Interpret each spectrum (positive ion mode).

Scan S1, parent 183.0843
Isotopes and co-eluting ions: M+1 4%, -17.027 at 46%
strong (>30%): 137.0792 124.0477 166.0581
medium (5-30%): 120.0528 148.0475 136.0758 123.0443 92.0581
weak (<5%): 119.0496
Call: Composition C9H12NO3+; not identified further. The selected precursor is its M+1 isotope peak. tR 354 s. Energy setting: 35.

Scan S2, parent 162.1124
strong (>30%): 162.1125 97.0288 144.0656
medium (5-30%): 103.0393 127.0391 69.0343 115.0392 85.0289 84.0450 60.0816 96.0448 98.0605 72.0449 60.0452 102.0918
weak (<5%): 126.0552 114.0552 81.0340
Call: Composition C7H16NO3+; not identified further. The spectrum may be mixed. tR 383 s. Energy setting: 35.

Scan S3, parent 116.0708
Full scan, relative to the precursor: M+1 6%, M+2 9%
strong (>30%): 72.0815 [C4H10N+ loss of CO2] 58.0659 [C3H8N+ loss of C2H2O2] 59.0738
medium (5-30%): 70.0659 [C4H8N+ loss of CH2O2] 105.0455
Call: Ion C5H10NO2+, likely [M+H]+ of C5H9NO2; structure open. tR 363 s. Energy setting: 35.

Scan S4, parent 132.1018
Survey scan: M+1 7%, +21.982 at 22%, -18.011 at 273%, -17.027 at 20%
strong (>30%): 86.0970 [C5H12N+ loss of CH2O2]
medium (5-30%): 86.0611 [C4H8NO+ loss of C2H6O]
weak (<5%): 69.0706 [C5H9+ loss of CH5NO2] 61.9166
Call: [M+H]+ of C6H13NO2; a weak lead is Isoleucine, CCC(C)C(N)C(=O)O or something close to it. Likely class: Carboxylic acids and derivatives. tR 366 s. Energy setting: 35.
Candidates for C6H13NO2 [M+H]+, with the chance of each: Isoleucine, CCC(C)C(N)C(=O)O, p=26% | Leucine, CC(C)CC(N)C(=O)O, p=9% | Norleucine, CCCCC(N)C(=O)O, p=3% | other, p=62%

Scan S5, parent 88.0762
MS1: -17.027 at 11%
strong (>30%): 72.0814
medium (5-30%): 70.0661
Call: Composition C4H10NO+; not identified further. tR 396 s. Energy setting: 35.

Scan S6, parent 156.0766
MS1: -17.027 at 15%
strong (>30%): 110.0717 [C5H8N3+ loss of CH2O2]
medium (5-30%): 95.0608 [C5H7N2+ loss of CH3NO2] 156.0766 [precursor]
weak (<5%): 110.1204
Call: Ion C6H10N3O2+, likely [M+H]+ of C6H9N3O2; structure open. tR 366 s. Energy setting: 35.
Candidates for C6H9N3O2 [M+H]+, with the chance of each: histidine, NC(Cc1c[nH]cn1)C(=O)O, p=38% | 3-Imidazolyl-alanine, NC(Cc1ncc[nH]1)C(=O)O, p=7% | Cc1ncc(N)n1CC(=O)O (in silico), p=5% | other, p=50%

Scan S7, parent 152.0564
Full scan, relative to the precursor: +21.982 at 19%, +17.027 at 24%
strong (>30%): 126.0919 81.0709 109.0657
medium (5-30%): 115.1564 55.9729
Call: Ion formula probably C5H6N5O+. Some main peaks are unassigned, so the spectrum may be mixed. tR 390 s. Energy setting: 35.

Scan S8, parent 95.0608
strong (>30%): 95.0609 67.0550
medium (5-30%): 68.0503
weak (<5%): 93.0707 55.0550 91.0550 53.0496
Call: Ion C5H7N2+, likely [M+H]+ of C5H6N2; structure open. The spectrum may be mixed. tR 338 s. Energy setting: 35.

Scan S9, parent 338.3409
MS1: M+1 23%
strong (>30%): 83.0862 [C6H11+] 97.1017 [C7H13+] 69.0706 [C5H9+] 95.0861 [C7H11+] 81.0705 [C6H9+] 71.0863 [C5H11+] 111.1172 [C8H15+] 121.1014 [C9H13+] 135.1169 [C10H15+] 85.1018 [C6H13+] 114.0917 [C6H12NO+] 100.0761 [C5H10NO+] 109.1017 [C8H13+] 97.0654 [C6H9O+]
medium (5-30%): 149.1328 [C11H17+] 111.0808 [C7H11O+] 57.0707 [C4H9+] 107.0860 [C8H11+]
Call: Ion C22H44NO+, likely [M+H]+ of C22H43NO; structure open. Likely class: Fatty Acyls. tR 380 s. Energy setting: 35.

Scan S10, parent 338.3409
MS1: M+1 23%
strong (>30%): 83.0861 [C6H11+] 97.1016 [C7H13+] 69.0706 [C5H9+] 95.0860 [C7H11+] 71.0862 [C5H11+] 81.0705 [C6H9+] 111.1172 [C8H15+] 121.1014 [C9H13+] 135.1170 [C10H15+] 114.0916 [C6H12NO+] 109.1015 [C8H13+]
medium (5-30%): 85.1017 [C6H13+] 107.0860 [C8H11+] 100.0761 [C5H10NO+] 57.0707 [C4H9+] 149.1326 [C11H17+] 111.0808 [C7H11O+] 97.0653 [C6H9O+]
Call: Ion C22H44NO+, likely [M+H]+ of C22H43NO; structure open. Likely class: Fatty Acyls. tR 334 s. Energy setting: 35.

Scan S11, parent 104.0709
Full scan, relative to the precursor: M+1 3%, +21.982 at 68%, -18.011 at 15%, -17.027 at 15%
strong (>30%): 58.0659 [C3H8N+ loss of CH2O2] 60.0815 [C3H10N+ loss of CO2] 104.0711 [precursor] 86.0606 [C4H8NO+ loss of H2O]
medium (5-30%): 56.0504 [C3H6N+ loss of CH4O2] 57.0345 [C3H5O+ loss of CH5NO]
Call: Likely 3-aminoisobutanoic acid, CC(CN)C(=O)O or a close isomer (C4H9NO2, [M+H]+). Likely class: Carboxylic acids and derivatives. tR 392 s. Energy setting: 35.
Candidates for C4H9NO2 [M+H]+, with the chance of each: 3-aminoisobutanoic acid, CC(CN)C(=O)O, p=36% | other, p=64%

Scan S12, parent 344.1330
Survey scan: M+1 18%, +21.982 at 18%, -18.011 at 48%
strong (>30%): 280.1177 [C14H18NO5+ loss of CH2O2 + H2O] 165.0546 [C9H9O3+] 308.1131 [C15H18NO6+ loss of 2 H2O] 136.0759 [C8H10NO+] 148.0759 [C9H10NO+]
medium (5-30%): 182.0819 [C9H12NO3+] 123.0440 [C7H7O2+] 107.0497 [C7H7O+] 144.0654 [C6H10NO3+] 326.1232 [C15H20NO7+ loss of H2O] 127.0397 [C6H7O3+] 97.0292 [C5H5O2+] 147.0450 [C9H7O2+] 161.0688 143.0583 119.0498 [C8H7O+] 194.0826 [C10H12NO3+] 214.0866 [C13H12NO2+]
Call: Likely N-Fructosyl tyrosine, O=C(O)C(Cc1ccc(O)cc1)NCC1(O)OC(CO)C(O)C1O or a close isomer (C15H21NO8, [M+H]+). tR 360 s. Energy setting: 35.
Candidates for C15H21NO8 [M+H]+, with the chance of each: N-(1-deoxy-fructopyranos-1-yl)-tyrosine betaine, O=C(O)C(Cc1ccc(O)cc1)NCC1(O)OCC(O)C(O)C1O, p=16% | N-Fructosyl tyrosine, O=C(O)C(Cc1ccc(O)cc1)NCC1(O)OC(CO)C(O)C1O, p=16% | O=C(O)C(Cc1ccc(O)cc1)NCC(=O)C(O)C(O)C(O)CO, p=4% | other, p=64%

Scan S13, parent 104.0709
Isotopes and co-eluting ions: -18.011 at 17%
strong (>30%): 60.0815 [C3H10N+ loss of CO2] 58.0659 [C3H8N+ loss of CH2O2] 104.0710 [precursor] 86.0606 [C4H8NO+ loss of H2O]
Call: Likely 3-aminoisobutanoic acid, CC(CN)C(=O)O or a close isomer (C4H9NO2, [M+H]+). Likely class: Carboxylic acids and derivatives. tR 344 s. Energy setting: 35.
Candidates for C4H9NO2 [M+H]+, with the chance of each: 3-aminoisobutanoic acid, CC(CN)C(=O)O, p=36% | other, p=64%

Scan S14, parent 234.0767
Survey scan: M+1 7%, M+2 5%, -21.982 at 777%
strong (>30%): 144.9931 [C3H6NaO3S+ loss of C4H11NO]
medium (5-30%): 234.0770 [precursor] 112.0736 [C4H11NNaO+]
Call: Ion C7H17NNaO4S+, likely [M+Na]+ of C7H17NO4S; structure open. Likely class: Organic sulfonic acids and derivatives. tR 373 s. Energy setting: 35.
Candidates for C7H17NO4S [M+Na]+, with the chance of each: C[N+](C)(CCO)CCCS(=O)(=O)[O-], p=33% | other, p=67%

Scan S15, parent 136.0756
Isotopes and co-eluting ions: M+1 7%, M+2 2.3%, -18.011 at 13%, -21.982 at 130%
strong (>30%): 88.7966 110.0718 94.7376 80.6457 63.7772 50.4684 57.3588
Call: Composition C8H10NO+; not identified further. Possibly formed in the source. Some main peaks are unassigned, so the spectrum may be mixed. tR 373 s. Energy setting: 35.

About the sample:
Sample origin: Homo sapiens
MS platform: Thermo Q Exactive Orbitrap
Run details: treatment: IL-2 and IL-15 stimulation; material: primary NK cells from blood; time: day 3
Study: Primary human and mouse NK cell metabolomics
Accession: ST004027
